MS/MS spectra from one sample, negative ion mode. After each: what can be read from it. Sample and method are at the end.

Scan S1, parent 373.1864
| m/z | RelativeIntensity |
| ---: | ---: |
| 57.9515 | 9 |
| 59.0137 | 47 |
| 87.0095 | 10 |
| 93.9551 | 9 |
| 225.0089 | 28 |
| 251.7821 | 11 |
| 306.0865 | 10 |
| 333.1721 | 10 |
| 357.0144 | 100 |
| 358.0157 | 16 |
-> Ion formula probably C18H29O8-. This scan alone may not settle the call. Some main peaks are unassigned, so the spectrum may be mixed. The spectrum may be mixed. Retention time: 101 s. Energy setting: 30.

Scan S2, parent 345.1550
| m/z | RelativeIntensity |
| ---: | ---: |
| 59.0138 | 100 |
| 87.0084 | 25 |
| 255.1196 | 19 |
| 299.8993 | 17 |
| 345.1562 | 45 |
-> Ion formula probably C16H25O8-. Retention time: 101 s. Energy setting: 30.
Peaks: 345.1562 C16H25O8- (precursor) | 87.0084 C3H3O3- | 59.0138 C2H3O2-

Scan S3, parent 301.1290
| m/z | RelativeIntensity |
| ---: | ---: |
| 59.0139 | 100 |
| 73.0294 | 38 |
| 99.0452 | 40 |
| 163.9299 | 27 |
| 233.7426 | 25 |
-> Ion formula probably C14H21O7-. This scan alone may not settle the call. The spectrum may be mixed. Retention time: 101 s. Energy setting: 30.
Peaks: 99.0452 C5H7O2- | 73.0294 C3H5O2- | 59.0139 C2H3O2-

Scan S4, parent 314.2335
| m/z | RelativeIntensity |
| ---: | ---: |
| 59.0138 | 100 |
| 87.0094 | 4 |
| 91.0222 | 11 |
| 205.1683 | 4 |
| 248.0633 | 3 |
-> Ion formula probably C17H32NO4-. This scan alone may not settle the call. Retention time: 101 s. Energy setting: 30.
Peaks: 87.0094 C3H3O3- | 59.0138 C2H3O2-

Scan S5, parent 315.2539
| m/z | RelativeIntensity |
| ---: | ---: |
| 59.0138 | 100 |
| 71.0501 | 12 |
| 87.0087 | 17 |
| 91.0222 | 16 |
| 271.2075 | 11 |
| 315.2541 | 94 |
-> Ion formula probably C18H35O4-. The spectrum may be mixed. Retention time: 101 s. Energy setting: 30.
Peaks: 315.2541 C18H35O4- (precursor) | 87.0087 C3H3O3- | 71.0501 C4H7O- | 59.0138 C2H3O2-

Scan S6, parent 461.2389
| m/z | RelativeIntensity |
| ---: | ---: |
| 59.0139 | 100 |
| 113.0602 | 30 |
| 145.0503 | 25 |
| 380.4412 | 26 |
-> Ion formula C22H37O10-; adduct and structure open. This scan alone may not settle the call. Retention time: 101 s. Energy setting: 30.
Peaks: 145.0503 C6H9O4- | 113.0602 C6H9O2- | 59.0139 C2H3O2-

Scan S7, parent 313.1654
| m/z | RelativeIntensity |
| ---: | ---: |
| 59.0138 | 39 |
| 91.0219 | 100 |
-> Ion formula probably C16H25O6-. This scan alone may not settle the call. Some main peaks are unassigned, so the spectrum may be mixed. The spectrum may be mixed. Retention time: 101 s. Energy setting: 30.

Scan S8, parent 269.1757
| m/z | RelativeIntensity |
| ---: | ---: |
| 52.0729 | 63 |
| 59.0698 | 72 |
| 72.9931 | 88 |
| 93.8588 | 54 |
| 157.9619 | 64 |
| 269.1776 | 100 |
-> Ion formula probably C15H25O4-. The spectrum may be mixed. Retention time: 101 s. Energy setting: 30.

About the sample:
Species: Caenorhabditis elegans
Instrument: Thermo Orbitrap ID-X Tribrid
Preparation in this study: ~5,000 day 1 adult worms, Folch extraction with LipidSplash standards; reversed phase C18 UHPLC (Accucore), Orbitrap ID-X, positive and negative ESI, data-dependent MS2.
Medium: NGM plates with OP50, 51 mM NaCl
Method: negative mode lipidomics, C18
Genotype: wild type
Time: day 1 adult
Material: whole worms (day 1 adults)
Dataset: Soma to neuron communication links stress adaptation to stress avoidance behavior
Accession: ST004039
